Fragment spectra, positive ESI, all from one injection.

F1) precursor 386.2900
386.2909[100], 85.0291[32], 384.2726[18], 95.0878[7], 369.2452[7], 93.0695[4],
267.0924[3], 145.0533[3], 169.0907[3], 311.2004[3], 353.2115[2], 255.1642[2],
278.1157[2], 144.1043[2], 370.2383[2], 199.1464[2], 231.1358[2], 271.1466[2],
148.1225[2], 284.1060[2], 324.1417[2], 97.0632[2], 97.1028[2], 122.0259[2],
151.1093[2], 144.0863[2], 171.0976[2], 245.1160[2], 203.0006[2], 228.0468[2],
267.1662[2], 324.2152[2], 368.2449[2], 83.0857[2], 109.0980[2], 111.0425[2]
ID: Tentative composition C21H40NO5+. Retention time: 360 s.

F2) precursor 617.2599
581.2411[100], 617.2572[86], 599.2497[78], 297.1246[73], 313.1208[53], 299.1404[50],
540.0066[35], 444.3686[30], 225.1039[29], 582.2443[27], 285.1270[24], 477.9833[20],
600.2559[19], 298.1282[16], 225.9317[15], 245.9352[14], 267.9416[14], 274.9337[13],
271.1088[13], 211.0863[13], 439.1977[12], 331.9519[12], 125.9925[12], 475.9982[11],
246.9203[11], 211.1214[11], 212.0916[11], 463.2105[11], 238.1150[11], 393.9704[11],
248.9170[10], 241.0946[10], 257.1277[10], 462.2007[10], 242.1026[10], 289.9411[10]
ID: Mass differences fit H2O to 599.2497, 2 H2O to 581.2411. Formula: undetermined. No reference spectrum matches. Retention time: 361 s.

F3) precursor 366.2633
366.2627[100] C21H36NO4+ (precursor), 85.0293[30] C4H5O2+, 364.2563[6], 145.1011[3] C11H13+, 347.2167[3], 79.0536[3] C6H7+,
325.0594[3], 161.0985[3], 144.0999[3], 135.0817[3] C9H11O+, 173.1327[3] C13H17+, 109.1003[2],
307.1844[2], 157.0529[2], 81.0682[2], 140.1500[2], 301.2235[2], 330.9691[2],
203.0541[2], 327.1208[2], 217.8191[2], 163.1532[2], 251.1461[2], 93.0682[2],
121.0978[2], 259.1385[2], 284.9989[2], 287.0093[2], 304.2702[2], 135.1044[1],
159.0738[1], 123.1204[1], 147.1160[1], 177.1597[1], 213.0823[1], 216.9911[1]
ID: Tentative composition C21H36NO4+. Retention time: 363 s.

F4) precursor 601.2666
601.2640[100] C33H37N4O7+ (precursor), 299.1398[46] C17H19N2O3+, 599.2505[41], 297.1222[39], 581.2391[25], 301.1539[16] C14H23NO6+•,
566.2357[15], 225.1041[14] C14H13N2O+, 465.1836[13] C29H25N2O4+, 313.1213[13] C17H17N2O4+, 464.1978[13] C29H26N3O3+, 303.1351[12] C16H19N2O4+,
239.1135[10], 285.1268[10], 257.1293[10] C15H17N2O2+, 238.1090[9] C12H16NO4+, 244.1142[9], 583.2686[8],
463.2018[8], 450.1989[8] C32H24N3+, 212.1351[8], 476.2245[8] C32H30NO3+, 298.1279[7], 213.1064[7],
510.2256[7] C27H32N3O7+, 284.1154[7] C13H18NO6+, 240.1225[6], 330.1621[6] C21H20N3O+, 210.1136[6] C11H16NO3+, 283.1073[6] C16H15N2O3+,
302.1495[6] C16H20N3O3+, 211.1177[6] C8H19O6+, 286.1358[6] C19H16N3+, 404.1611[6] C23H22N3O4+, 344.1784[6] C22H22N3O+, 386.1534[5]
ID: Tentative composition C33H37N4O7+. Likely class: Tetrapyrroles and derivatives. Retention time: 364 s.

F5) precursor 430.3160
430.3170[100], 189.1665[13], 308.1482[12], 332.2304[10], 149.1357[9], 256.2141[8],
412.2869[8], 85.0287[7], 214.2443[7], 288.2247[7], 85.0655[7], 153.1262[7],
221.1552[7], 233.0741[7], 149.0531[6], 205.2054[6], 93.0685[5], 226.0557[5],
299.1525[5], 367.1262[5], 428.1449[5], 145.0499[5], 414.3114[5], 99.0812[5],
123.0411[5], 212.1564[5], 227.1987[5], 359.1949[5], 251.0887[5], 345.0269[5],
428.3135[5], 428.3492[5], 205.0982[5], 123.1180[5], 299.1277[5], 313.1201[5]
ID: Tentative composition C23H44NO6+. A better scan would help confirm this. Retention time: 364 s.

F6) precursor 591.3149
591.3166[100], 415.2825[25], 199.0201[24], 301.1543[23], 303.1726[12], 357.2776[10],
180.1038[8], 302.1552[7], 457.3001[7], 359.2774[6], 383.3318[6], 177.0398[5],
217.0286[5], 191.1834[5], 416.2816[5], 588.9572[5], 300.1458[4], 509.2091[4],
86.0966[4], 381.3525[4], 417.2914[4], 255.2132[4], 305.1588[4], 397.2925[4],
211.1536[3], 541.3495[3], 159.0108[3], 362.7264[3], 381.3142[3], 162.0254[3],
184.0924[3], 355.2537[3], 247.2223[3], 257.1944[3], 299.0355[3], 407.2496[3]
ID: Mass differences fit C6H8O6 to 415.2825. Fragments with one fitting formula: 86.0966 C5H12N+. Formula: undetermined. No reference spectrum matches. Retention time: 367 s.

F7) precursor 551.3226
357.2805[100] C24H37O2+, 358.2835[27], 215.1781[18], 175.1489[16] C13H19+, 121.1020[14] C9H13+, 163.1518[13],
357.2419[12] C23H33O3+, 141.0176[10], 359.2842[10], 321.2523[10], 190.1784[8], 117.0668[8],
397.2781[7], 518.3014[7], 81.0717[7], 162.1385[7], 184.0720[7], 379.2169[7],
362.9457[7], 491.6000[7], 161.0961[7] C11H13O+, 177.1655[7] C13H21+, 207.0309[7] C10H7O5+, 375.2131[7],
489.0564[6], 113.0945[6], 206.8545[6], 223.0831[6] C8H15O7+, 284.1966[6], 149.0978[6],
355.2551[6], 358.2371[6], 546.0366[6], 280.2727[6], 317.1035[6], 233.1555[5] C15H21O2+
ID: Tentative composition C30H47O9+. Another ion of the same compound would help confirm this. Retention time: 367 s.

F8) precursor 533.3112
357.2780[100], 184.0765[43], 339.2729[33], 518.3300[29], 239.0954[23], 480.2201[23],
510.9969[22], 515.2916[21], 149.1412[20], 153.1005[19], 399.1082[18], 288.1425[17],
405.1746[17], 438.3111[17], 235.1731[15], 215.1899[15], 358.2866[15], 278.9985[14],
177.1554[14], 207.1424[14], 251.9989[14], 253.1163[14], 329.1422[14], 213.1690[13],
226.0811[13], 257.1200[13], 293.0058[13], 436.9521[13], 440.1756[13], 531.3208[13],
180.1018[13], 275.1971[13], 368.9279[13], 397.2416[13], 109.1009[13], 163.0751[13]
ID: Mass differences fit C6H8O6 to 357.2780. Fragments with one fitting formula: 149.1412 C5H17N4O+, 109.1009 C8H13+. Formula: undetermined. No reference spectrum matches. Retention time: 367 s.

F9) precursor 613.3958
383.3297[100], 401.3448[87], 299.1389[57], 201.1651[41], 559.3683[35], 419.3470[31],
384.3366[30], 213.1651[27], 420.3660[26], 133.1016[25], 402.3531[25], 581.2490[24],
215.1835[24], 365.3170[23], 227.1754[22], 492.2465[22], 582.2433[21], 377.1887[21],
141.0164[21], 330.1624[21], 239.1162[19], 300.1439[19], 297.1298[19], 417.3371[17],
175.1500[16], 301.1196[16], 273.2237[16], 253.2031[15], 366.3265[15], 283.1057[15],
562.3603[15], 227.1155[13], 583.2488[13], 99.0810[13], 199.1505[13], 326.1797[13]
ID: Ion C33H57O10+, likely [M+H]+ of C33H56O10; structure open. Retention time: 367 s.

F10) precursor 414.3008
414.3025[100] C26H40NO3+ (precursor), 339.2737[19], 158.0825[12] C7H12NO3+, 201.1637[12] C15H21+, 321.2576[12] C24H33+, 159.1183[10] C12H15+,
76.0398[10] C2H6NO2+, 121.1016[10] C9H13+, 133.1014[9] C10H13+, 189.1651[7] C14H21+, 161.1349[7], 147.1175[7] C11H15+,
340.2730[6], 119.0854[6] C9H11+, 107.0869[6] C8H11+, 177.1284[6] C12H17O+, 175.1477[5] C13H19+, 215.1822[5],
81.0691[5], 131.0863[4] C10H11+, 163.1105[4], 227.1801[4] C17H23+, 149.1333[4] C11H17+, 109.0995[4],
241.1909[4], 187.1484[4] C14H19+, 135.1192[3], 213.1629[3], 229.1642[3], 304.1844[3],
357.2783[3] C24H37O2+, 95.0859[3] C7H11+, 93.0710[3] C7H9+, 212.1265[3], 231.1733[3], 225.1644[3] C17H21+
ID: The ion is C26H40NO3+. Likely class: Steroids and steroid derivatives. Possibly formed in the source. Retention time: 372 s.

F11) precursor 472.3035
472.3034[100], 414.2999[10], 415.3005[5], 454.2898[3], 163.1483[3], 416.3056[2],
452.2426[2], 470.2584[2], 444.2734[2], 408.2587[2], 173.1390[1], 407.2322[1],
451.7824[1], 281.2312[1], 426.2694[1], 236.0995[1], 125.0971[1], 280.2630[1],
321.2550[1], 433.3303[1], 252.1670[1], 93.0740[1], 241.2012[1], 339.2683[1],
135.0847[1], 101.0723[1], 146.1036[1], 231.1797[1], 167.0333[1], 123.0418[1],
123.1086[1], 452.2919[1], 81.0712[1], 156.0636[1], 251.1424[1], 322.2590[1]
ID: Ion C26H43NNaO5+, likely [M+Na]+ of C26H43NO5; structure open. Retention time: 375 s.

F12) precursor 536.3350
518.3259[100] C26H49NO7P+, 184.0741[55] C5H15NO4P+, 519.3260[24], 104.1082[17] C5H14NO+, 495.2741[10], 534.3214[9],
459.2203[6], 413.2441[6], 520.3217[6], 323.2951[5] C21H39O2+, 536.3292[5], 467.2772[4] C22H44O8P+,
516.8185[4], 395.6995[4], 453.3445[4], 468.2673[4], 519.2504[4], 119.0860[4] C9H11+,
269.1834[4], 497.2092[4], 185.0901[4], 488.2535[4], 500.3174[4], 240.0582[3],
273.2583[3], 161.1332[3], 446.1038[3], 301.1532[3], 377.1205[3], 105.1114[3],
159.1158[3], 343.1600[3], 131.0866[3], 223.0878[3], 414.2466[3], 431.2419[3]
ID: Ion C26H51NO8P+, likely [M+H]+ of C26H50NO8P; structure open. Likely class: Glycerophospholipids. Retention time: 378 s.

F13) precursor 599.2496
599.2515[100], 581.2463[30], 287.1400[25] C16H19N2O3+, 299.1388[17] C17H19N2O3+, 227.1169[15] C11H17NO4+•, 285.1320[13] C12H19N3O5+•,
449.1948[11] C25H27N3O5+•, 582.2453[10], 313.1155[10] C12H17N4O6+, 583.2499[9], 253.1004[9], 225.0995[8] C9H13N4O3+,
267.1150[8] C16H15N2O2+, 508.2131[8], 419.1509[8], 197.0706[8] C12H9N2O+, 464.2808[7], 584.2609[7],
297.1266[6], 210.0941[6], 212.0954[6] C13H12N2O+•, 199.0887[6], 493.1825[6], 311.1432[6],
269.1300[5] C16H17N2O2+, 499.2400[5] C31H33NO5+•, 434.1761[5] C29H24NO3+, 301.1206[5] C16H17N2O4+, 411.1643[5] C30H21NO+•, 211.0901[5],
498.2194[5] C30H30N2O5+•, 404.2159[4], 148.0010[4], 184.0678[4], 271.1107[4] C18H13N3+•, 486.2818[4]
ID: Ion C33H35N4O7+, likely [M+H]+ of C33H34N4O7; structure open. Likely class: Tetrapyrroles and derivatives. Retention time: 379 s.
Structure candidates for C33H34N4O7 [M+H]+, most likely first: 22% C=CC1=C(C)C(=Cc2[nH]c(C(=O)c3[nH]c(C=C4NC(=O)C(C)=C4C=C)c(C)c3CCC(=O)O)c(CCC(=O)O)c2C)NC1=O | 3% C=CC1=C(C)C(=Cc2[nH]c(C=c3[nH]c(=CC4=NC(=O)C(C)=C4C4CO4)c(C)c3CCC(=O)O)c(CCC(=O)O)c2C)NC1=O (in silico) | 3% C=CC1=C(C)C(=O)NC1=Cc1[nH]c(C=c2[nH]c(=CC3=NC(=O)C(C4CO4)=C3C)c(C)c2CCC(=O)O)c(CCC(=O)O)c1C (in silico) | 72% not listed

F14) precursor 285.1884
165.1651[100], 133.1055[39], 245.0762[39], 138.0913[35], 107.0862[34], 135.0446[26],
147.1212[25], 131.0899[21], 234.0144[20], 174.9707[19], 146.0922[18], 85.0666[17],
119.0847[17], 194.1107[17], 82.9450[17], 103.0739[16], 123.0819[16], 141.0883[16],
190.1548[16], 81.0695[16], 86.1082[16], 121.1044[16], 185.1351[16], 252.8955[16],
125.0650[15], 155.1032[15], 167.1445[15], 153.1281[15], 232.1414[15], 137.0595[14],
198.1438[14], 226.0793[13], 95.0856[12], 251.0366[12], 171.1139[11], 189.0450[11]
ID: Tentative composition C16H29O2S+. A better scan would help confirm this. Retention time: 380 s.

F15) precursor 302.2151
285.1861[100], 189.1646[89] C14H21+, 207.1741[83] C14H23O+, 165.1653[73] C12H21+, 81.0725[24], 123.1172[23] C9H15+,
109.1021[22] C8H13+, 147.1188[20], 133.1013[20] C10H13+, 225.1857[18] C14H25O2+, 286.1930[16], 95.0873[13],
163.1485[13] C12H19+, 121.1019[12] C9H13+, 97.1003[11], 107.0865[10] C8H11+, 190.1649[10], 208.1788[10],
119.0881[10], 111.1165[9] C8H15+, 159.0287[8], 169.1291[8], 184.0331[8], 287.1934[7],
285.1228[7], 143.1076[7] C8H15O2+, 300.1346[7], 182.1112[6], 130.0635[6], 93.0661[6],
98.1068[5], 135.1248[5], 91.0541[5] C7H7+, 149.1325[5] C11H17+, 230.1139[5], 123.0824[5]
ID: The ion is C16H32NO2S+. Retention time: 381 s.

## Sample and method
Species: Homo sapiens
Mass spectrometer: maXis 4G
Preparation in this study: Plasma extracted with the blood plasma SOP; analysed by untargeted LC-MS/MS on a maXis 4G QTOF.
Clinical group: healthy
Material: blood plasma
Project: Nobel twin study blood plasma
Accession: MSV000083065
